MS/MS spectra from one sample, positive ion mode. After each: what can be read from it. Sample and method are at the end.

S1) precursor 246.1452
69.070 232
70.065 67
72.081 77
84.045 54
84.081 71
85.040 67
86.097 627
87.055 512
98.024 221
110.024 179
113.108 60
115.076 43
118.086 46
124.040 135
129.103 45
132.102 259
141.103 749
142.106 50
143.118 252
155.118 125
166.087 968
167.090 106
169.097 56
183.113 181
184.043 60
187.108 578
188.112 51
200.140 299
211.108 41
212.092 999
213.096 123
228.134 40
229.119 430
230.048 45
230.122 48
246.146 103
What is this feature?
C10H20N3O4+; most likely C10H19N3O4 as [M+H]+. No structure assigned. Likely class: Carboxylic acids and derivatives. (p = 0.98). Eluted at 0.5 min.
Candidates for C10H19N3O4 [M+H]+, with the chance of each: Asparaginyl-Isoleucine, CCC(C)C(NC(=O)C(N)CC(N)=O)C(=O)O 18%; Asn-Leu, CC(C)CC(NC(=O)C(N)CC(N)=O)C(=O)O 4%; other 78%
Peak assignments: 246.146 = C10H20N3O4+ precursor; 229.119 = C10H17N2O4+ (NH3 lost); 228.134 = C10H18N3O3+ (H2O lost); 211.108 = C10H15N2O3+ (H2O + NH3 lost); 200.140 = C9H18N3O2+ (CH2O2 lost); 187.108 = C8H15N2O3+ (C2H5NO lost); 183.113 = C9H15N2O2+ (CH5NO2 lost); 169.097 = C8H13N2O2+ (C2H7NO2 lost); 166.087 = C9H12NO2+ (CH8N2O2 lost); 155.118 = C8H15N2O+ (C2H5NO3 lost); 143.118 = C7H15N2O+; 141.103 = C7H13N2O+; 132.102 = C6H14NO2+; 129.103 = C6H13N2O+; 124.040 = C6H6NO2+; 118.086 = C5H12NO2+; 115.076 = C6H11O2+; 113.108 = C6H13N2+; 110.024 = C5H4NO2+; 98.024 = C4H4NO2+; 87.055 = C3H7N2O+; 86.097 = C5H12N+; 85.040 = C3H5N2O+; 84.081 = C5H10N+; 84.045 = C4H6NO+; 72.081 = C4H10N+; 70.065 = C4H8N+; 69.070 = C5H9+

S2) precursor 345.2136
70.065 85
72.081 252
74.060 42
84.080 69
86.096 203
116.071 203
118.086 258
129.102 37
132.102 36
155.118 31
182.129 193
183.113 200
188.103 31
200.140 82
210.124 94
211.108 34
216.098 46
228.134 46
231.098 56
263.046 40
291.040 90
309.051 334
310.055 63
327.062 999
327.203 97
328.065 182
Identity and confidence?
Ion formula C15H29N4O5+; adduct and structure open. This scan alone may not settle the call. Eluted at 0.7 min.

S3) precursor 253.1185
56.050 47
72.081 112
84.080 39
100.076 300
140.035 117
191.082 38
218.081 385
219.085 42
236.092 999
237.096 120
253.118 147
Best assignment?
Likely 5-(5-aminopentanoylamino)-2-hydroxybenzoic acid, NCCCCC(=O)Nc1ccc(O)c(C(=O)O)c1 (C12H16N2O4, [M+H]+). Likely class: Benzene and substituted derivatives. (p = 0.72). Eluted at 0.7 min.
Candidates for C12H16N2O4 [M+H]+, with the chance of each: 5-(5-aminopentanoylamino)-2-hydroxybenzoic acid, NCCCCC(=O)Nc1ccc(O)c(C(=O)O)c1 72%; other 28%
Peak assignments: 253.118 = C12H17N2O4+ precursor; 236.092 = C12H14NO4+ (NH3 lost); 218.081 = C12H12NO3+ (H2O + NH3 lost); 140.035 = C6H6NO3+; 100.076 = C5H10NO+ (piece *C(=O)CCCCN); 72.081 = C4H10N+ (piece *CCCCN); 56.050 = C3H6N+

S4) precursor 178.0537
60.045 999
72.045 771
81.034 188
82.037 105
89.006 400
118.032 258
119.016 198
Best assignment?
Tentatively 3-(acetamidomethylsulfanyl)propanoic acid, CC(=O)NCSCCC(=O)O (C6H11NO3S, [M+H]+). This scan alone may not settle the call. (p = 0.56). Eluted at 0.5 min.
Candidates for C6H11NO3S [M+H]+, with the chance of each: 3-(acetamidomethylsulfanyl)propanoic acid, CC(=O)NCSCCC(=O)O 56%; other 44%
Peak assignments: 119.016 = C4H7O2S+ (C2H5NO lost); 118.032 = C4H8NOS+ (C2H4O2 lost); 89.006 = C3H5OS+ (C3H7NO2 lost); 81.034 = C5H5O+ (CH7NO2S lost); 72.045 = C3H6NO+; 60.045 = C2H6NO+

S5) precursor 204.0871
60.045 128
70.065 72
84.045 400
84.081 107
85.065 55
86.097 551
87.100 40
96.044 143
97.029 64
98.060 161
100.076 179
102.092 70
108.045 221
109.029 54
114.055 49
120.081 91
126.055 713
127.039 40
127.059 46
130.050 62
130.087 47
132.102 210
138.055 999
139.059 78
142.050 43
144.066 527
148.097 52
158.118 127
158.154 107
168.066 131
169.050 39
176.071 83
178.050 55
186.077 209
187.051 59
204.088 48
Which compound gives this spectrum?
[M+H-H2O]+ of C8H15NO6; a weak lead is N-acetylglucosamine, CC(=O)NC1C(O)OC(CO)C(O)C1O or something close to it. (p = 0.58). Eluted at 0.7 min.
Candidates for C8H15NO6 [M+H-H2O]+, with the chance of each: N-acetylglucosamine, CC(=O)NC1C(O)OC(CO)C(O)C1O 17%; N-Acetyl-D-Mannosamine, CC(=O)NC(C=O)C(O)C(O)C(O)CO 5%; CC(=O)NC1C(O)C(O)OC(CO)C1O 4%; other 74%
Peak assignments: 204.088 = C8H14NO5+ precursor; 186.077 = C8H12NO4+ (H2O lost); 168.066 = C8H10NO3+ (2 H2O lost); 148.097 = C6H14NO3+ (C2O2 lost); 144.066 = C6H10NO3+ (C2H4O2 lost); 142.050 = C6H8NO3+ (C2H6O2 lost); 138.055 = C7H8NO2+ (CH6O3 lost); 132.102 = C6H14NO2+ (C2O3 lost); 130.087 = C6H12NO2+ (C2H2O3 lost); 130.050 = C5H8NO3+ (C3H6O2 lost); 126.055 = C6H8NO2+ (C2H6O3 lost); 114.055 = C5H8NO2+ (C3H6O3 lost); 109.029 = C6H5O2+ (C2H9NO3 lost); 108.045 = C6H6NO+ (C2H8O4 lost); 102.092 = C5H12NO+; 100.076 = C5H10NO+; 98.060 = C5H8NO+; 97.029 = C5H5O2+; 96.044 = C5H6NO+; 86.097 = C5H12N+; 85.065 = C5H9O+; 84.081 = C5H10N+; 84.045 = C4H6NO+; 70.065 = C4H8N+; 60.045 = C2H6NO+

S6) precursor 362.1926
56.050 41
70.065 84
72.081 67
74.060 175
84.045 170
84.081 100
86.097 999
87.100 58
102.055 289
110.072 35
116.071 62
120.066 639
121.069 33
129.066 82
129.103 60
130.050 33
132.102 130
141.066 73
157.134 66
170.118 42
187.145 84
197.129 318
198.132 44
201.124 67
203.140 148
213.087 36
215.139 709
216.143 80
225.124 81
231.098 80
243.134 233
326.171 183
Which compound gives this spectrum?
[M+H]+ of C15H27N3O7; a weak lead is Leu-Thr-Glu, CC(C)CC(N)C(=O)NC(C(=O)NC(CCC(=O)O)C(=O)O)C(C)O or something close to it. Likely class: Polypeptides. (p = 0.51). Eluted at 0.6 min.
Candidates for C15H27N3O7 [M+H]+, with the chance of each: Leu-Glu-Thr, CC(C)CC(N)C(=O)NC(CCC(=O)O)C(=O)NC(C(=O)O)C(C)O 9%; Ile-Glu-Thr, CCC(C)C(N)C(=O)NC(CCC(=O)O)C(=O)NC(C(=O)O)C(C)O 5%; Leu-Thr-Glu, CC(C)CC(N)C(=O)NC(C(=O)NC(CCC(=O)O)C(=O)O)C(C)O 4%; other 82%
Peak assignments: 326.171 = C15H24N3O5+ (2 H2O lost); 243.134 = C11H19N2O4+; 231.098 = C9H15N2O5+; 225.124 = C11H17N2O3+; 215.139 = C10H19N2O3+; 203.140 = C9H19N2O3+; 201.124 = C9H17N2O3+; 197.129 = C10H17N2O2+; 187.145 = C9H19N2O2+; 170.118 = C9H16NO2+; 157.134 = C8H17N2O+; 141.066 = C6H9N2O2+; 132.102 = C6H14NO2+; 129.103 = C6H13N2O+; 129.066 = C5H9N2O2+; 120.066 = C4H10NO3+; 116.071 = C5H10NO2+; 102.055 = C4H8NO2+; 86.097 = C5H12N+; 84.081 = C5H10N+; 84.045 = C4H6NO+; 74.060 = C3H8NO+; 72.081 = C4H10N+; 70.065 = C4H8N+; 56.050 = C3H6N+

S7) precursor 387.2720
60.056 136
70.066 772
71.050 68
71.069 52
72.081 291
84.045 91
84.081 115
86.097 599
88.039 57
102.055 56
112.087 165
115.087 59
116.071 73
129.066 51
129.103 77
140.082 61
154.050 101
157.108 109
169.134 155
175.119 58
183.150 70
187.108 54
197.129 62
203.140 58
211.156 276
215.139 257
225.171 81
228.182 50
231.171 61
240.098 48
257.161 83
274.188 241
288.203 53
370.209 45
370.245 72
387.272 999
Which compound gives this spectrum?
C17H35N6O4+; most likely C17H34N6O4 as [M+H]+. No structure assigned. Likely class: Polypeptides. (p = 0.96). Eluted at 0.7 min.
Candidates for C17H34N6O4 [M+H]+, with the chance of each: Arg-Val-Ile, CCC(C)C(NC(=O)C(NC(=O)C(N)CCCN=C(N)N)C(C)C)C(=O)O 17%; Arg-Val-Leu, CC(C)CC(NC(=O)C(NC(=O)C(N)CCCN=C(N)N)C(C)C)C(=O)O 9%; other 74%
Peak assignments: 387.272 = C17H35N6O4+ precursor; 370.245 = C17H32N5O4+ (NH3 lost); 288.203 = C12H26N5O3+ (C5H9NO lost); 274.188 = C11H24N5O3+; 257.161 = C11H21N4O3+; 231.171 = C11H23N2O3+; 228.182 = C10H22N5O+; 225.171 = C11H21N4O+; 215.139 = C10H19N2O3+; 211.156 = C10H19N4O+; 203.140 = C9H19N2O3+; 197.129 = C10H17N2O2+; 187.108 = C8H15N2O3+; 183.150 = C10H19N2O+; 175.119 = C6H15N4O2+; 169.134 = C9H17N2O+; 157.108 = C6H13N4O+; 154.050 = C7H8NO3+; 140.082 = C6H10N3O+; 129.103 = C6H13N2O+; 129.066 = C5H9N2O2+; 116.071 = C5H10NO2+; 115.087 = C5H11N2O+; 112.087 = C5H10N3+; 102.055 = C4H8NO2+; 88.039 = C3H6NO2+; 86.097 = C5H12N+; 84.081 = C5H10N+; 84.045 = C4H6NO+; 72.081 = C4H10N+; 71.050 = C4H7O+; 70.066 = C4H8N+

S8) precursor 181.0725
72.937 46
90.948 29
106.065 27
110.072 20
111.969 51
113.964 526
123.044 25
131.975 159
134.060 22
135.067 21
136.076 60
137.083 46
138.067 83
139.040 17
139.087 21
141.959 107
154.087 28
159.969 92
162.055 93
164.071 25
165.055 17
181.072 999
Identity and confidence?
Ion formula C7H9N4O2+; adduct and structure open. Eluted at 0.7 min.

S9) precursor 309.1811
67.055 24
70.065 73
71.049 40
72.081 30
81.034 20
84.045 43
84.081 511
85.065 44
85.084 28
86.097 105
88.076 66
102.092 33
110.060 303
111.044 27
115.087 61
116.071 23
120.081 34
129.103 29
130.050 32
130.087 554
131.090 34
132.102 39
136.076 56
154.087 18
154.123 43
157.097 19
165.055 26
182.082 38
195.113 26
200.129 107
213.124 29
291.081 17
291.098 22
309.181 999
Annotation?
Best ion formula, uncertain: C16H25N2O4+. (p = 0.81). Eluted at 0.5 min.
Peak assignments: 309.181 = C16H25N2O4+ precursor; 213.124 = C10H17N2O3+ (C6H8O lost); 200.129 = C10H18NO3+; 195.113 = C10H15N2O2+; 182.082 = C9H12NO3+; 165.055 = C9H9O3+; 154.123 = C9H16NO+; 136.076 = C8H10NO+; 132.102 = C6H14NO2+; 130.087 = C6H12NO2+; 130.050 = C5H8NO3+; 129.103 = C6H13N2O+; 120.081 = C8H10N+; 116.071 = C5H10NO2+; 115.087 = C5H11N2O+; 111.044 = C6H7O2+; 110.060 = C6H8NO+; 102.092 = C5H12NO+; 88.076 = C4H10NO+; 86.097 = C5H12N+; 85.065 = C5H9O+; 84.081 = C5H10N+; 84.045 = C4H6NO+; 72.081 = C4H10N+; 71.049 = C4H7O+; 70.065 = C4H8N+; 67.055 = C5H7+

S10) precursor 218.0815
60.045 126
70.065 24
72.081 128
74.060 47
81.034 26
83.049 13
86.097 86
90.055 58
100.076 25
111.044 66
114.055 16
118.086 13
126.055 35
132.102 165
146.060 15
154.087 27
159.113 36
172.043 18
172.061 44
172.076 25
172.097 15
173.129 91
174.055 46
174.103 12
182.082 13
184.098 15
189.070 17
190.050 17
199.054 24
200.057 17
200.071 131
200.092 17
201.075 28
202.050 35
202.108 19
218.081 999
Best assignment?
Best ion formula, uncertain: C12H12NO3+. Eluted at 0.7 min.

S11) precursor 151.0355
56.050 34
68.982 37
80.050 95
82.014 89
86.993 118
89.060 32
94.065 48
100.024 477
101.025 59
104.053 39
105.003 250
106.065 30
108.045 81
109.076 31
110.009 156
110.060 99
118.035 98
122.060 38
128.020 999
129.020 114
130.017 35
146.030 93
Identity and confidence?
Likely magnesium adduct ion: MgC5H7N2O2+. (p = 0.79). Eluted at 0.7 min.

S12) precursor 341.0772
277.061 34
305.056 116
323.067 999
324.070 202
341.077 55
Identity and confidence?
Best ion formula, uncertain: C17H13N2O6+. (p = 0.60). Eluted at 0.7 min.
Candidates for C17H12N2O6 [M+H]+, with the chance of each: Nc1[nH]c(=O)c(C(=O)O)c(-c2c(O)ccc3ccccc23)c1C(=O)O 6%; O=C(O)c1cccc(Nc2c(Nc3ccccc3O)c(=O)c2=O)c1O 5%; other 89%
Peak assignments: 341.077 = C17H13N2O6+ precursor; 323.067 = C17H11N2O5+ (H2O lost); 305.056 = C17H9N2O4+ (2 H2O lost)

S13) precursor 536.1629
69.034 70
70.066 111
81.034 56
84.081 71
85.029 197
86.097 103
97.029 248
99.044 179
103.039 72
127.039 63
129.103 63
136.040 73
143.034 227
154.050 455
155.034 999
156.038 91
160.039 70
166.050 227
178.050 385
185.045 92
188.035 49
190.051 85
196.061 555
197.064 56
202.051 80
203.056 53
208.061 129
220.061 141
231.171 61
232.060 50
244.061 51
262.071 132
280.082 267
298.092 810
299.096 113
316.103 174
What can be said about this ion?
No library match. No formula scored well. Small ions: 155.034 C7H7O4+, 154.050 C7H8NO3+, 143.034 C6H7O4+, 129.103 C6H13N2O+, 127.039 C6H7O3+, 103.039 C4H7O3+, 99.044 C5H7O2+, 97.029 C5H5O2+, 86.097 C5H12N+, 85.029 C4H5O2+, 84.081 C5H10N+, 81.034 C5H5O+, 70.066 C4H8N+, 69.034 C4H5O+. Eluted at 0.6 min.

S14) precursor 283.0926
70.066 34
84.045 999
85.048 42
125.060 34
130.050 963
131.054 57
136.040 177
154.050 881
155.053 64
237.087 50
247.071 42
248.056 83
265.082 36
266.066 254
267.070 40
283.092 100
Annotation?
C12H15N2O6+; most likely C12H14N2O6 as [M+H]+. No structure assigned. Likely class: Carboxylic acids and derivatives. (p = 1.00). Eluted at 0.5 min.
Candidates for C12H14N2O6 [M+H]+, with the chance of each: NC(CCC(=O)Nc1ccc(O)c(C(=O)O)c1)C(=O)O 6%; NC(CCC(=O)Nc1cc(C(=O)O)ccc1O)C(=O)O (in silico) 4%; other 90%
Peak assignments: 283.092 = C12H15N2O6+ precursor; 266.066 = C12H12NO6+ (NH3 lost); 248.056 = C12H10NO5+ (H2O + NH3 lost); 247.071 = C12H11N2O4+ (2 H2O lost); 237.087 = C11H13N2O4+ (CH2O2 lost); 154.050 = C7H8NO3+; 136.040 = C7H6NO2+; 130.050 = C5H8NO3+; 84.045 = C4H6NO+

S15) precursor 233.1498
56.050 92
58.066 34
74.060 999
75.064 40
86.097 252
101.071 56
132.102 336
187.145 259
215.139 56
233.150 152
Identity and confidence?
C10H21N2O4+; most likely C10H20N2O4 as [M+H]+. No structure assigned. Likely class: Carboxylic acids and derivatives. (p = 0.99). Eluted at 0.5 min.
Candidates for C10H20N2O4 [M+H]+, with the chance of each: Threonylleucine, CC(C)CC(NC(=O)C(N)C(C)O)C(=O)O 30%; Thr-Ile, CCC(C)C(NC(=O)C(N)C(C)O)C(=O)O 10%; other 60%
Peak assignments: 233.150 = C10H21N2O4+ precursor; 215.139 = C10H19N2O3+ (H2O lost); 187.145 = C9H19N2O2+ (CH2O2 lost); 132.102 = C6H14NO2+; 101.071 = C4H9N2O+; 86.097 = C5H12N+; 74.060 = C3H8NO+; 56.050 = C3H6N+

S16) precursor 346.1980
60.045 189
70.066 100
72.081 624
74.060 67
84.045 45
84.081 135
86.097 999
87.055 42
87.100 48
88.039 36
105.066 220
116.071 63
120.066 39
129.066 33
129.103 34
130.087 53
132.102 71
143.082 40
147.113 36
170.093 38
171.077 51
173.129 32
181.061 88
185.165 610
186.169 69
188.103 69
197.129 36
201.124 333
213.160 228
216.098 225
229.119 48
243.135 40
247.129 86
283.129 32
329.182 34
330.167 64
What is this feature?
C15H28N3O6+; most likely C15H27N3O6 as [M+H]+. No structure assigned. Likely class: Polypeptides. (p = 0.98). Eluted at 0.6 min.
Candidates for C15H27N3O6 [M+H]+, with the chance of each: Val-Leu-Asp, CC(C)CC(NC(=O)C(N)C(C)C)C(=O)NC(CC(=O)O)C(=O)O 11%; Val-Ile-Asp, CCC(C)C(NC(=O)C(N)C(C)C)C(=O)NC(CC(=O)O)C(=O)O 5%; Leu-Val-Asp, CC(C)CC(N)C(=O)NC(C(=O)NC(CC(=O)O)C(=O)O)C(C)C 3%; other 81%
Peak assignments: 330.167 = C14H24N3O6+ (CH4 lost); 247.129 = C10H19N2O5+ (C5H9NO lost); 229.119 = C10H17N2O4+; 216.098 = C8H14N3O4+; 213.160 = C11H21N2O2+; 201.124 = C9H17N2O3+; 188.103 = C7H14N3O3+; 185.165 = C10H21N2O+; 181.061 = C8H9N2O3+; 171.077 = C7H11N2O3+; 132.102 = C6H14NO2+; 130.087 = C6H12NO2+; 116.071 = C5H10NO2+; 105.066 = C3H9N2O2+; 87.055 = C3H7N2O+; 86.097 = C5H12N+; 84.081 = C5H10N+; 84.045 = C4H6NO+; 74.060 = C3H8NO+; 72.081 = C4H10N+; 70.066 = C4H8N+; 60.045 = C2H6NO+

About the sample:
Organism: Homo sapiens
MS platform: Q Exactive
Preparation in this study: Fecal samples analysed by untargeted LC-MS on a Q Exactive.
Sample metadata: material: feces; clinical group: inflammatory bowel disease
Data set: IBD Stool Samples Metabolomics
Keywords: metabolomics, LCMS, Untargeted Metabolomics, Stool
